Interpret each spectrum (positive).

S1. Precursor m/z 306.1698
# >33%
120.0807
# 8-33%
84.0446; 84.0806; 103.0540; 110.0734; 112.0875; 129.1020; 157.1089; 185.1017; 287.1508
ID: Fragments with one fitting formula: 103.0540 C8H7+, 84.0806 C5H10N+, 84.0446 C4H6NO+. Candidate ion formulas, none certain: C17H24NO4+, score 0.20. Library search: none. RT = 3.1 min

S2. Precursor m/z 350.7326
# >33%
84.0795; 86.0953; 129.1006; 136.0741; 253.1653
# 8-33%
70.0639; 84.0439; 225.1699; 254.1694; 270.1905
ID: Fragments with one fitting formula: 84.0439 C4H6NO+. Commonly read as 84.0439 (glutamate or glutamine fragment), though other structures fit. Formula: undetermined. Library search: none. RT = 3.2 min

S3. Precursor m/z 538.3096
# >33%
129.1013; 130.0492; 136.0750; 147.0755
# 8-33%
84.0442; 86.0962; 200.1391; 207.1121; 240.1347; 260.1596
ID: Fragments with one fitting formula: 147.0755 C5H11N2O3+, 130.0492 C5H8NO3+, 86.0962 C5H12N+, 84.0442 C4H6NO+. Commonly read as 86.0962 (leucine or isoleucine immonium), though other structures fit. Formula: undetermined. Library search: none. RT = 3.2 min

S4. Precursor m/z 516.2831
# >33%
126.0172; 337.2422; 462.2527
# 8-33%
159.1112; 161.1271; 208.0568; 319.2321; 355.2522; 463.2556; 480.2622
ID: Formula: undetermined. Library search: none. RT = 4.0 min

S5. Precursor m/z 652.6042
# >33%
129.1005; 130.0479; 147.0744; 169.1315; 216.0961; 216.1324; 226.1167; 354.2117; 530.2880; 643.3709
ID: Formula: undetermined. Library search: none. RT = 3.3 min

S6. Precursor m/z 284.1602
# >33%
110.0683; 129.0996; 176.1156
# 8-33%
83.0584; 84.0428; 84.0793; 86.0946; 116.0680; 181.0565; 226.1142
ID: Tentative composition C13H22N3O4+. The call may need more than this one scan. RT = 2.3 min

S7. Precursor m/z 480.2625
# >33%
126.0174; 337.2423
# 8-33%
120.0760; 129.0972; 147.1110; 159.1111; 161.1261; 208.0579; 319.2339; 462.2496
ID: Mass differences fit H2O to 462.2496. Formula: undetermined. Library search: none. RT = 4.0 min

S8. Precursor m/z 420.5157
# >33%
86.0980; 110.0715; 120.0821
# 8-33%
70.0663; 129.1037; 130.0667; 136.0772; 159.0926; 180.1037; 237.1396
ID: Formula: undetermined. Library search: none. RT = 3.6 min

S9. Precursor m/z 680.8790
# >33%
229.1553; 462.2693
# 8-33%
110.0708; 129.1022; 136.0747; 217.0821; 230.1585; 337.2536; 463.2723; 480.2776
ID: Fragments with one fitting formula: 110.0708 C5H8N3+. Formula: undetermined. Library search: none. RT = 4.3 min

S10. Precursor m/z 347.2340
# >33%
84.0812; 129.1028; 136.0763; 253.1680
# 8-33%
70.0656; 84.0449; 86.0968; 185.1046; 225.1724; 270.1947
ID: Candidate ion formulas, none certain: C20H31N2O3+, score 0.67. Top candidate: [M+H]+ of C20H30N2O3. Assuming C20H31N2O3+: assigned ions: 136.0763 C8H10NO+, 86.0968 C5H12N+, 84.0812 C5H10N+, 84.0449 C4H6NO+, 70.0656 C4H8N+. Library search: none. RT = 3.1 min

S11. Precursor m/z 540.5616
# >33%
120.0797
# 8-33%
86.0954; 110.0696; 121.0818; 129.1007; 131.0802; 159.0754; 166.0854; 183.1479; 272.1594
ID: Fragments with one fitting formula: 159.0754 C6H11N2O3+. Formula: undetermined. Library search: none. RT = 4.3 min

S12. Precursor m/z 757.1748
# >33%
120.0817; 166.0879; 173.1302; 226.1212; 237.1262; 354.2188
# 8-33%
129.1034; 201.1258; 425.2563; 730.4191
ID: Formula: undetermined. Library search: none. RT = 3.7 min

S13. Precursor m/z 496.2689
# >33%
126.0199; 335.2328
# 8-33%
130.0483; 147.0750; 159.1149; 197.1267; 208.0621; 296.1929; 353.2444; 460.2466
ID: Mass differences fit 2 H2O to 460.2466. Formula: undetermined. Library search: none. RT = 4.2 min

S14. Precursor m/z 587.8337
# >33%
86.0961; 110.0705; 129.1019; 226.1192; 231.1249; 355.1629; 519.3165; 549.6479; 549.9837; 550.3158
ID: Fragments with one fitting formula: 110.0705 C5H8N3+, 86.0961 C5H12N+. Commonly read as 110.0705 (histidine immonium), 86.0961 (leucine or isoleucine immonium), though other structures fit. Formula: undetermined. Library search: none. RT = 3.1 min

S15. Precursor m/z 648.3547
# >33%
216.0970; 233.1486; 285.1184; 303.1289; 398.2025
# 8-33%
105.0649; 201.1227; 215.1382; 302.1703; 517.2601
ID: Likely formula C27H49N7O11 ([M+H]+, ion C27H50N7O11+). RT = 3.2 min.
Peaks: 517.2601 = C21H37N6O9+; 302.1703 = C13H24N3O5+; 233.1486 = C10H21N2O4+; 216.0970 = C8H14N3O4+; 215.1382 = C10H19N2O3+; 201.1227 = C9H17N2O3+; 105.0649 = C3H9N2O2+

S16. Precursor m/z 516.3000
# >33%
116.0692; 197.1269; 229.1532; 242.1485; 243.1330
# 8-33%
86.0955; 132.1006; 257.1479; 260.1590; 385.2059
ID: Fragments with one fitting formula: 86.0955 C5H12N+. Commonly read as 86.0955 (leucine or isoleucine immonium), though other structures fit. Formula: undetermined. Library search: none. RT = 3.2 min

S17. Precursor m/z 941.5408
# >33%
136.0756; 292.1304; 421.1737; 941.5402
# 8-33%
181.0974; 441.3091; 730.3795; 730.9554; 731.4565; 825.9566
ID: Fragments with one fitting formula: 136.0756 C8H10NO+. Commonly read as 136.0756 (tyrosine immonium), though other structures fit. Formula: undetermined. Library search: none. RT = 4.4 min

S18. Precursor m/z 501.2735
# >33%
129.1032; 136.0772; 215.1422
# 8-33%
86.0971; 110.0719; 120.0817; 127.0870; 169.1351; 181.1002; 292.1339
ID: Fragments with one fitting formula: 127.0870 C6H11N2O+, 86.0971 C5H12N+. Commonly read as 86.0971 (leucine or isoleucine immonium), though other structures fit. Formula: undetermined. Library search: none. RT = 3.6 min

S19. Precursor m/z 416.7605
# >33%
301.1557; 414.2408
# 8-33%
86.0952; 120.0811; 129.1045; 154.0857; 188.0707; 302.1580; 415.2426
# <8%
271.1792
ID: Formula: undetermined. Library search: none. RT = 3.8 min

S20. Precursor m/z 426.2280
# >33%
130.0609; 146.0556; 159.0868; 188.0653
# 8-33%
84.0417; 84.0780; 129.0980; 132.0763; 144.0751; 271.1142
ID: Formula: undetermined. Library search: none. RT = 2.7 min

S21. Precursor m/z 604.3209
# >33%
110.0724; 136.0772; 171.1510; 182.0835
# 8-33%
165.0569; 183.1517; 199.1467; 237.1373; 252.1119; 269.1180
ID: Formula: undetermined. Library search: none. RT = 3.7 min

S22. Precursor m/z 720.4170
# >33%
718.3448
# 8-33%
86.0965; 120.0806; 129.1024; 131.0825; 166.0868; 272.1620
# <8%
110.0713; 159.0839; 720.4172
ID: Fragments with one fitting formula: 166.0868 C9H12NO2+, 86.0965 C5H12N+. Formula: undetermined. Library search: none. RT = 4.3 min

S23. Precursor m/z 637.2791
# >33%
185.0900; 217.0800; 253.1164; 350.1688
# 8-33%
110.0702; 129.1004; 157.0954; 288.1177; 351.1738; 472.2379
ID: Formula: undetermined. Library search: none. RT = 3.0 min

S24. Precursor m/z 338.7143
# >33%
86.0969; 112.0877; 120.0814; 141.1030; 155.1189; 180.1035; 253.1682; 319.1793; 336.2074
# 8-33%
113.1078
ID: Fragments with one fitting formula: 113.1078 C6H13N2+, 86.0969 C5H12N+. Commonly read as 86.0969 (leucine or isoleucine immonium), though other structures fit. Formula: undetermined. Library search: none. RT = 3.7 min

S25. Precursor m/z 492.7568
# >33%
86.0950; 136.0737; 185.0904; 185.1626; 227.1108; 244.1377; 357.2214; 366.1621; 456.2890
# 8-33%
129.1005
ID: Formula: undetermined. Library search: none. RT = 2.9 min

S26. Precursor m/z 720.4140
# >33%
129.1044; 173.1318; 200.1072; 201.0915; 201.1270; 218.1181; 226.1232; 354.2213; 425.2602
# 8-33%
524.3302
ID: Fragments with one fitting formula: 173.1318 C13H17+. Candidate ion formulas, none certain: C42H58NO9+, score 0.34. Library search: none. RT = 3.4 min

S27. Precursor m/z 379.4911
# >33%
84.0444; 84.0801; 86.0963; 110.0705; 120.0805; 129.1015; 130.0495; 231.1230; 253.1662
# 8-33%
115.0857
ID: Fragments with one fitting formula: 130.0495 C5H8NO3+, 115.0857 C5H11N2O+, 110.0705 C5H8N3+, 86.0963 C5H12N+, 84.0801 C5H10N+, 84.0444 C4H6NO+. Commonly read as 110.0705 (histidine immonium), 86.0963 (leucine or isoleucine immonium), 84.0801 (lysine or pipecolate immonium), though other structures fit. Formula: undetermined. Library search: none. RT = 3.0 min

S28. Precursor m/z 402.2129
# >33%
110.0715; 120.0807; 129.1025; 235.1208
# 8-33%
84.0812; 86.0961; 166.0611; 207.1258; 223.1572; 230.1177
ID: Fragments with one fitting formula: 86.0961 C5H12N+, 84.0812 C5H10N+. Commonly read as 86.0961 (leucine or isoleucine immonium), 84.0812 (lysine or pipecolate immonium), though other structures fit. Formula: undetermined. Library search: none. RT = 3.1 min

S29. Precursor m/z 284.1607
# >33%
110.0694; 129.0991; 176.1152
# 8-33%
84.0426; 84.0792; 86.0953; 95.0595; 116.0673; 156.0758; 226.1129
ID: Fragments with one fitting formula: 156.0758 C6H10N3O2+, 95.0595 C5H7N2+. Formula: undetermined. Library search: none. RT = 2.3 min

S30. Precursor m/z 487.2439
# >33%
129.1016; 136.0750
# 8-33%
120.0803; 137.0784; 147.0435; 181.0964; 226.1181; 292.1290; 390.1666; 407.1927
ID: Formula: undetermined. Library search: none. RT = 3.0 min

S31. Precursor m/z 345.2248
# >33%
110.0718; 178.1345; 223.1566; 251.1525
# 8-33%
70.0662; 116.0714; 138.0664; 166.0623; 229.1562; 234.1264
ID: Likely magnesium adduct ion: MgC13H34N2O5Na+. RT = 3.7 min

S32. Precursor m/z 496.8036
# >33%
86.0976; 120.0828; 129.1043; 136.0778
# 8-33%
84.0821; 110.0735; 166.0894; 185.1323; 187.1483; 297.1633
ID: Formula: undetermined. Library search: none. RT = 3.4 min

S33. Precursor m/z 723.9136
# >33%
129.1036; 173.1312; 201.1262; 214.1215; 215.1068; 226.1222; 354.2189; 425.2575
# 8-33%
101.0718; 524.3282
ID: Formula: undetermined. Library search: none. RT = 3.5 min

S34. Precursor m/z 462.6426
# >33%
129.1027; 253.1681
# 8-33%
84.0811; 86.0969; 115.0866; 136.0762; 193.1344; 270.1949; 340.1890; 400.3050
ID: Fragments with one fitting formula: 136.0762 C8H10NO+, 115.0866 C5H11N2O+, 86.0969 C5H12N+, 84.0811 C5H10N+. Commonly read as 136.0762 (tyrosine immonium), 86.0969 (leucine or isoleucine immonium), 84.0811 (lysine or pipecolate immonium), though other structures fit. Formula: undetermined. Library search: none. RT = 3.1 min

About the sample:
Organism: Mus musculus
Instrument: impact
Preparation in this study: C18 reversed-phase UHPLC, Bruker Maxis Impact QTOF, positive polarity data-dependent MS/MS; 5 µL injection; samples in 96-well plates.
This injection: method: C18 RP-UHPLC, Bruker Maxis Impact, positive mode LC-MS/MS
